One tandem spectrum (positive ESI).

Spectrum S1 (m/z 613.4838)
- S over 40%: 613.483 [C39H65O5+ precursor]
- M 10 to 40%: 277.217 [C18H29O2+], 179.143 [C12H19O+], 81.071 [C6H9+], 99.080 [C6H11O+]
- W up to 10%: 295.230, 107.086 [C8H11+], 165.089, 95.085 [C7H11+], 93.070 [C7H9+], 221.153 [C14H21O2+], 127.111 [C8H15O+], 597.497, 121.101 [C9H13+], 611.466, 611.512, 109.101 [C8H13+], 259.211
Tentative composition C39H65O5+. It comes off at 7.9 min.

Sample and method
Species: Homo sapiens
Instrument: maXis
Study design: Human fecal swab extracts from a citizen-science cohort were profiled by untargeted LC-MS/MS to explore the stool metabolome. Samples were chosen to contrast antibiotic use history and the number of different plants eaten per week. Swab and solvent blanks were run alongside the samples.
Material: feces (swab extract)
Extract: 90% ethanol
Study: AMG 500 09202016
